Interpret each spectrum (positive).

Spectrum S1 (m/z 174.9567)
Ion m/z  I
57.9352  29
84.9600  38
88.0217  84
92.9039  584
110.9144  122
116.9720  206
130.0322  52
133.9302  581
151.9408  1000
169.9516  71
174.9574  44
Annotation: Reads as inorganic or metal-containing ion. Estimated probability 0.80. Elutes at 1394 s.

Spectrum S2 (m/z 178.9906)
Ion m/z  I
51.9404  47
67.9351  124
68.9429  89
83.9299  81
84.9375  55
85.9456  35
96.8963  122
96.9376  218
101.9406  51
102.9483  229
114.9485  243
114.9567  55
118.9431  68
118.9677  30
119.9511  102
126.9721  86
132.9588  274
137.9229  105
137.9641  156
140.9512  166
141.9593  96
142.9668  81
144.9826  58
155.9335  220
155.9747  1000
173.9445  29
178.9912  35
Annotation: Reads as inorganic or metal-containing ion. Estimated probability 0.80. Elutes at 1395 s.

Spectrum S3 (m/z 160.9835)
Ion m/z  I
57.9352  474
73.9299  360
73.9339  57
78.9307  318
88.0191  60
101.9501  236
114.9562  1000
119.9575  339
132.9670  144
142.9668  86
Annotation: Reads as inorganic or metal-containing ion. Estimated probability 0.65. Elutes at 1395 s.

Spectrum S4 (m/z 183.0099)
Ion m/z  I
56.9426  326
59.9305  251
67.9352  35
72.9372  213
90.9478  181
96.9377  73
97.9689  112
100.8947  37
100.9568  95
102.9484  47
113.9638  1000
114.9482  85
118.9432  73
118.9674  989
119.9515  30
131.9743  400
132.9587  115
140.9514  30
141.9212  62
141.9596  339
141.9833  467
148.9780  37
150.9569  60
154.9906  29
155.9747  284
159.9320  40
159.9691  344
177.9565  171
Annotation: Reads as inorganic or metal-containing ion. Estimated probability 0.80. Elutes at 1395 s.

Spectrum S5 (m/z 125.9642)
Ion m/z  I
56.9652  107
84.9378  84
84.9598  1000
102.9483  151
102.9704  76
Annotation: Reads as inorganic or metal-containing ion. Estimated probability 0.80. Elutes at 1396 s.

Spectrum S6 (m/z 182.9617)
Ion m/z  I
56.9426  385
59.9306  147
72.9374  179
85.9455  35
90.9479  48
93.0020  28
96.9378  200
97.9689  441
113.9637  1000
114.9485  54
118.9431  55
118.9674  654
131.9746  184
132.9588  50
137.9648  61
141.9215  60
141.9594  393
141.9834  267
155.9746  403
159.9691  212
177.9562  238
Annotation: Reads as inorganic or metal-containing ion. Estimated probability 0.80. Elutes at 1396 s.

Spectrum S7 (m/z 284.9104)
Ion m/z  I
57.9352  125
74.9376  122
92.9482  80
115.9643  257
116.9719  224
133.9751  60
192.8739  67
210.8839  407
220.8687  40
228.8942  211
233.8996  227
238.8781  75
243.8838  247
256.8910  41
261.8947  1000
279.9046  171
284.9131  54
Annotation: Reads as inorganic or metal-containing ion. Estimated probability 0.80. Elutes at 1398 s.

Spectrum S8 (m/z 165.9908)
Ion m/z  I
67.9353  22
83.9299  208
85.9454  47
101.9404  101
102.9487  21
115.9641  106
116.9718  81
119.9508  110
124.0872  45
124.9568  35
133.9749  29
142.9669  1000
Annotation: Reads as inorganic or metal-containing ion. Estimated probability 0.80. Elutes at 1399 s.

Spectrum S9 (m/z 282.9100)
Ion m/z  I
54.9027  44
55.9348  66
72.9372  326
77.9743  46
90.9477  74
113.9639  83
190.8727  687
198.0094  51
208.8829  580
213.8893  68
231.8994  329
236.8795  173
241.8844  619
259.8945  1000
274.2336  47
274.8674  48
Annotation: Reads as inorganic or metal-containing ion. Estimated probability 0.80. Elutes at 1399 s.

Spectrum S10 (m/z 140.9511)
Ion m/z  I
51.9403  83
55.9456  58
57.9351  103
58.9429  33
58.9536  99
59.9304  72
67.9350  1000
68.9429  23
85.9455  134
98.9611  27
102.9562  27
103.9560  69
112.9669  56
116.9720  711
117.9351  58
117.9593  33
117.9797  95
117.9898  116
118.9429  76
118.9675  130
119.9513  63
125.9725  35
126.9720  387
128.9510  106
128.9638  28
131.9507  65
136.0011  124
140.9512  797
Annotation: Reads as inorganic or metal-containing ion. Estimated probability 0.80. Elutes at 1403 s.

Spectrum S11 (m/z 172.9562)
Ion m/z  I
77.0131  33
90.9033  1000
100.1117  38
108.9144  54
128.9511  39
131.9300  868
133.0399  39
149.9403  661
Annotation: Reads as inorganic or metal-containing ion. Estimated probability 0.80. Elutes at 1403 s.

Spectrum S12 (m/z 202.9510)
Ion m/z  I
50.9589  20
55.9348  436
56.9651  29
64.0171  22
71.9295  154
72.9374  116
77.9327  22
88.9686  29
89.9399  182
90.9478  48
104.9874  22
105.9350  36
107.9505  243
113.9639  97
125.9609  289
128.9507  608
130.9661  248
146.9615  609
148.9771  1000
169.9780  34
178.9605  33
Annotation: Reads as inorganic or metal-containing ion. Estimated probability 0.80. Elutes at 1409 s.

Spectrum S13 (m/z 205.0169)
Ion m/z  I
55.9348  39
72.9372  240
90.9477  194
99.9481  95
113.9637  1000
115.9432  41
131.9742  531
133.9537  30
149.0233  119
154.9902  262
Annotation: Reads as inorganic or metal-containing ion. Estimated probability 0.80. Elutes at 1479 s.

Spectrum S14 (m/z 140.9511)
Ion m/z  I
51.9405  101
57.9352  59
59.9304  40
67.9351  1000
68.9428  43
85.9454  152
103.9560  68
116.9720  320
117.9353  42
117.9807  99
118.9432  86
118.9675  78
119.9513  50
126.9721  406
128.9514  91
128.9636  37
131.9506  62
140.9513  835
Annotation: Reads as inorganic or metal-containing ion. Estimated probability 0.80. Elutes at 1481 s.

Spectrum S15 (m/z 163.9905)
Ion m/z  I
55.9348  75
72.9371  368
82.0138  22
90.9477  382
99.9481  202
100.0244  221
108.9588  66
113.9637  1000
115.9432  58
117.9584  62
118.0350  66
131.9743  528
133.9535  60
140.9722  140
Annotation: Reads as inorganic or metal-containing ion. Estimated probability 0.80. Elutes at 1483 s.

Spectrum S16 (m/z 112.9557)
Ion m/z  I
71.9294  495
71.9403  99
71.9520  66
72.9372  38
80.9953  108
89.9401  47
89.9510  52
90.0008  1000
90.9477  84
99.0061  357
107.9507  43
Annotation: Reads as inorganic or metal-containing ion. Estimated probability 0.80. Elutes at 1486 s.

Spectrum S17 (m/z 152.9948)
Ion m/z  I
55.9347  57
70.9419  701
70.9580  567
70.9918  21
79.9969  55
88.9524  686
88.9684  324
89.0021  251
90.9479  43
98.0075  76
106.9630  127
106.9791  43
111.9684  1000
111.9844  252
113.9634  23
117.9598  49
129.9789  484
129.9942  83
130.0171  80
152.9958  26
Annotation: Reads as inorganic or metal-containing ion. Estimated probability 0.80. Elutes at 1488 s.

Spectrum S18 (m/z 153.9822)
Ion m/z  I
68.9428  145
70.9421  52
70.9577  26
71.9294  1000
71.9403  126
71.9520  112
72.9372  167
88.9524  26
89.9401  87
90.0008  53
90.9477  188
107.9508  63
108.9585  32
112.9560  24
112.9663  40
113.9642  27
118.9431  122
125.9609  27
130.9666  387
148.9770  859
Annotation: Reads as inorganic or metal-containing ion. Estimated probability 0.80. Elutes at 1489 s.

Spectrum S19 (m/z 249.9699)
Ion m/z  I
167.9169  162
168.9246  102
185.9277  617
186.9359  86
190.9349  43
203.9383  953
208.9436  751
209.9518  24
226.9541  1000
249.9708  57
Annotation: Reads as inorganic or metal-containing ion. Estimated probability 0.80. Elutes at 1490 s.

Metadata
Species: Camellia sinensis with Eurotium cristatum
Setting: 27 C fermentation temperature
Medium: 29% initial moisture
Time: day 2
Title: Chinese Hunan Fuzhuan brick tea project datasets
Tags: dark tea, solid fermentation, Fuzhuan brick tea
